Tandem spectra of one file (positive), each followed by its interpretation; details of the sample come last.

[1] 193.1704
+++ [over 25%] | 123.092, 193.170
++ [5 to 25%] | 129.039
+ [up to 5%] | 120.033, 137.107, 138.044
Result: Likely formula C12H20N2 ([M+H]+, ion C12H21N2+). It comes off at 1.7 min.

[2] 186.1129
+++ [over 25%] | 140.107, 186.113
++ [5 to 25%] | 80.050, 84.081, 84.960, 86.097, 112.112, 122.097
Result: Losses from the precursor: CH2O2 to 140.107, CH2O2 + H2O to 122.097. Likely formula C9H15NO3 ([M+H]+, ion C9H16NO3+). It comes off at 2.3 min.

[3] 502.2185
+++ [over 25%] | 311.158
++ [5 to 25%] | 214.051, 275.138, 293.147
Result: Tentative formulas, best first: C25H32N3O8+, score 0.16. It comes off at 0.8 min.

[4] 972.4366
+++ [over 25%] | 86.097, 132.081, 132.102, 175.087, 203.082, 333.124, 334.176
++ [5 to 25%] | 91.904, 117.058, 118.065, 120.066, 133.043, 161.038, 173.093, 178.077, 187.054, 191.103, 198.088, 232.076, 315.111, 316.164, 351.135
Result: Small ions: 132.102 C6H14NO2+, 132.081 C9H10N+, 120.066 C4H10NO3+, 118.065 C8H8N+, 86.097 C5H12N+. Often a marker: 86.097 (leucine or isoleucine immonium); isomers are possible. It comes off at 3.2 min.

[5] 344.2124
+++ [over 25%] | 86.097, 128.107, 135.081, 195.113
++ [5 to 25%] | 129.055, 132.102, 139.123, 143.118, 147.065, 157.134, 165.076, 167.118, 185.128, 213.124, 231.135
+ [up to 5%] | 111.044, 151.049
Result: Small ions: 157.134 C8H17N2O+, 143.118 C7H15N2O+, 139.123 C8H15N2+, 135.081 C9H11O+, 129.055 C6H9O3+, 128.107 C7H14NO+, 86.097 C5H12N+. Often a marker: 86.097 (leucine or isoleucine immonium); isomers are possible. It comes off at 2.6 min.

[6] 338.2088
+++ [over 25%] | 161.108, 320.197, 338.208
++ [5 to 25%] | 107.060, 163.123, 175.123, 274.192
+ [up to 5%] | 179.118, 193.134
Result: Losses from the precursor: H2O to 320.197. Likely formula C17H27N3O4 ([M+H]+, ion C17H28N3O4+). It comes off at 2.4 min.

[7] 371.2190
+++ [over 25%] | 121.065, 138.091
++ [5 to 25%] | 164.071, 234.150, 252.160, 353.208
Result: Losses from the precursor: H2O to 353.208. Small ions: 138.091 C8H12NO+, 121.065 C8H9O+. Tentative formulas, best first: C18H31N2O6+, score 0.88. Top candidate: [M+H]+ of C18H30N2O6. It comes off at 2.7 min.

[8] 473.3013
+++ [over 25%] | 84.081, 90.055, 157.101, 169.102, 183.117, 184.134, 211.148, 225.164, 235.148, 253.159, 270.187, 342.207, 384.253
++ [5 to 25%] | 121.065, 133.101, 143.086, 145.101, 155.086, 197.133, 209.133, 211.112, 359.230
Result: Small ions: 169.102 C13H13+, 157.101 C12H13+, 155.086 C12H11+, 145.101 C11H13+, 133.101 C10H13+, 121.065 C8H9O+, 90.055 C3H8NO2+, 84.081 C5H10N+. Often a marker: 84.081 (lysine or pipecolate immonium); isomers are possible. Tentative formulas, best first: C27H41N2O5+, score 0.77. Top candidate: [M+H]+ of C27H40N2O5. It comes off at 4.2 min.

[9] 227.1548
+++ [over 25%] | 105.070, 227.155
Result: Tentative composition C15H19N2+. The call may need more than this one scan. It comes off at 2.2 min.
Candidates for C15H19N2 [M]+, with the chance of each: 4-(dimethylamino)-1-[(3-methylphenyl)methyl]pyridin-1-ium, Cc1cccc(C[n+]2ccc(N(C)C)cc2)c1 0.27; Cc1ccccc1C[n+]1ccc(N(C)C)cc1 0.24; not listed 0.49

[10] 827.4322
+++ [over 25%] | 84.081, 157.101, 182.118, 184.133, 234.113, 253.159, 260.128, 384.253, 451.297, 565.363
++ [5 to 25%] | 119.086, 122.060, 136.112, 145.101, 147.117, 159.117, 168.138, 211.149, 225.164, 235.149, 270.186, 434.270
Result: Small ions: 159.117 C12H15+, 157.101 C12H13+, 147.117 C11H15+, 145.101 C11H13+, 136.112 C9H14N+, 122.060 C7H8NO+, 119.086 C9H11+, 84.081 C5H10N+. Often a marker: 84.081 (lysine or pipecolate immonium); isomers are possible. It comes off at 4.5 min.

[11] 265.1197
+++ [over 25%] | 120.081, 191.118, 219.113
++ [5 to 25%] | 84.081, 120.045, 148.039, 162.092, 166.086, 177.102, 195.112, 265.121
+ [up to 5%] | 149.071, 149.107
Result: Losses from the precursor: CH2O2 to 219.113, C2H2O3 to 191.118. Likely formula C13H16N2O4 ([M+H]+, ion C13H17N2O4+). It comes off at 2.0 min.

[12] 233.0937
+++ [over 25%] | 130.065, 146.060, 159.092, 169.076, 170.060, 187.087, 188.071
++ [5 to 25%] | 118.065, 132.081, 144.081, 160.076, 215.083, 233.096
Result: Losses from the precursor: C2H2O3 to 159.092. [M+H]+ of C12H12N2O3; best candidate, uncertain: O=CNC(Cc1c[nH]c2ccccc12)C(=O)O. Class: Carboxylic acids and derivatives. It comes off at 2.5 min.
Candidates for C12H12N2O3 [M+H]+, with the chance of each: O=CNC(Cc1c[nH]c2ccccc12)C(=O)O 0.54; not listed 0.46

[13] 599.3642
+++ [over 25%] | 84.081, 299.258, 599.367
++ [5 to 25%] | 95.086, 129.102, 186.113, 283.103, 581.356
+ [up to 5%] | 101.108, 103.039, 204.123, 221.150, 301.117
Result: Small ions: 95.086 C7H11+, 84.081 C5H10N+. Often a marker: 84.081 (lysine or pipecolate immonium); isomers are possible. Tentative formulas, best first: C29H51N4O9+, score 0.14. It comes off at 4.7 min.

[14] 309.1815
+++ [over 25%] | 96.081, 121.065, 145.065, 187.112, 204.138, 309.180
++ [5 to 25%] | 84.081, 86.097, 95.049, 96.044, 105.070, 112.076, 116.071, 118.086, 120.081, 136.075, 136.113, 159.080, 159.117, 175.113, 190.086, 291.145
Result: Tentative composition C16H25N2O4+. It comes off at 2.1 min.

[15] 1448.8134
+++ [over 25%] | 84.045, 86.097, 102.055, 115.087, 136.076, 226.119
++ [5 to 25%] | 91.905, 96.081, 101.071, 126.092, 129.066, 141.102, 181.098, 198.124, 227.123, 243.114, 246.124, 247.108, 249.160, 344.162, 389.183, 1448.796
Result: Small ions: 136.076 C8H10NO+, 129.066 C5H9N2O2+, 115.087 C5H11N2O+, 102.055 C4H8NO2+, 101.071 C4H9N2O+, 96.081 C6H10N+, 86.097 C5H12N+, 84.045 C4H6NO+. Often a marker: 136.076 (tyrosine immonium), 86.097 (leucine or isoleucine immonium), 84.045 (glutamate or glutamine fragment); isomers are possible. It comes off at 5.1 min.

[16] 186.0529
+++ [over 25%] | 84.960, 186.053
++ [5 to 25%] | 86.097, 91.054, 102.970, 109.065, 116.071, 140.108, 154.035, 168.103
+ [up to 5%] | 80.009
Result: Small ions: 109.065 C7H9O+, 91.054 C7H7+. Often a marker: 91.054 (benzyl or tropylium); isomers are possible. It comes off at 1.9 min.

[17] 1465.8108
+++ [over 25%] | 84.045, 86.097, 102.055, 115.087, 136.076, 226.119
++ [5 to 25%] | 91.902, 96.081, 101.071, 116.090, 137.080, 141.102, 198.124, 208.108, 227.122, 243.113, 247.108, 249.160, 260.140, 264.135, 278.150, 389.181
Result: [M+H]+ of C72H110N12O20; a weak lead is CCCCCCCCCCCC(C)CC(O)C(=O)NC(CCC(=O)O)C(=O)NC(CCCN)C(=O)NC1Cc2ccc(cc2)OC(=O)C(C(C)CC)NC(=O)C(Cc2ccc(O)cc2)NC(=O)C(CCC(N)=O)NC(=O)C2CCCN2C(=O)C(C)NC(=O)C(CCC(=O)O)NC(=O)C(C(C)O)NC1=O or something close to it. The selected precursor is its M+2 isotope peak. It comes off at 4.9 min.

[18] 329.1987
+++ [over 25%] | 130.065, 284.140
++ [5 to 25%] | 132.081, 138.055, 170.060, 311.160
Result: Losses from the precursor: C2H7N to 284.140. Small ions: 138.055 C7H8NO2+, 132.081 C9H10N+, 130.065 C9H8N+. Often a marker: 130.065 (indole methylene); isomers are possible. Tentative formulas, best first: C18H25N4O2+, score 0.22. It comes off at 2.6 min.

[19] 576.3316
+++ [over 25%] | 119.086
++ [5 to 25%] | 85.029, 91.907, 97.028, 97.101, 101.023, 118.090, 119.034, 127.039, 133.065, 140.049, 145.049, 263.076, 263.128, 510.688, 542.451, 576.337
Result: Small ions: 127.039 C6H7O3+, 119.086 C9H11+, 101.023 C4H5O3+, 97.101 C7H13+, 85.029 C4H5O2+. Tentative formulas, best first: C28H51NO9P+, score 0.39; C35H46NO6+, score 0.34. It comes off at 5.6 min.

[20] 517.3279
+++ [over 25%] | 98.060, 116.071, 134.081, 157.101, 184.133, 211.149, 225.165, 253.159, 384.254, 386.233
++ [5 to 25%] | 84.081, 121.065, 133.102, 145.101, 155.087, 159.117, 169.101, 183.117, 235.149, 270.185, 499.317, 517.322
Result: Losses from the precursor: H2O to 499.317. Small ions: 169.101 C13H13+, 159.117 C12H15+, 157.101 C12H13+, 145.101 C11H13+, 134.081 C5H12NO3+, 116.071 C5H10NO2+, 98.060 C5H8NO+, 84.081 C5H10N+. Often a marker: 84.081 (lysine or pipecolate immonium); isomers are possible. Tentative formulas, best first: C29H45N2O6+, score 0.81. Top candidate: [M+H]+ of C29H44N2O6. It comes off at 4.0 min.

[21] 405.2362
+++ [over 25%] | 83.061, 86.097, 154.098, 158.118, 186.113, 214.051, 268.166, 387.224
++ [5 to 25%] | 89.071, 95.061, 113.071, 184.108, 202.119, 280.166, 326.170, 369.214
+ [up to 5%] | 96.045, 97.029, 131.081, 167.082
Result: Losses from the precursor: H2O to 387.224, 2 H2O to 369.214. Small ions: 158.118 C8H16NO2+, 113.071 C5H9N2O+, 95.061 C5H7N2+, 89.071 C3H9N2O+, 86.097 C5H12N+, 83.061 C4H7N2+. Often a marker: 86.097 (leucine or isoleucine immonium); isomers are possible. Tentative formulas, best first: C20H34N2NaO5+, score 0.15; C17H33N4O7+, score 0.14. It comes off at 0.9 min.

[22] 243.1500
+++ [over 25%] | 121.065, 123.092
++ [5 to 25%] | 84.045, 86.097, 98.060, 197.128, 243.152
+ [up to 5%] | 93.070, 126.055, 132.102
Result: Likely formula C15H18N2O ([M+H]+, ion C15H19N2O+). It comes off at 1.4 min.

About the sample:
Source: Bacillus subtilis
Mass spectrometer: Q Exactive
Study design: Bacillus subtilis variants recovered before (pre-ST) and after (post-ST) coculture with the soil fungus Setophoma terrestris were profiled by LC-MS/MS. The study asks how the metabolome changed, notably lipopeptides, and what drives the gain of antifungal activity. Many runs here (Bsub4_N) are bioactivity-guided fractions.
Study: Bacillus-Fungus interaction IV
Keywords: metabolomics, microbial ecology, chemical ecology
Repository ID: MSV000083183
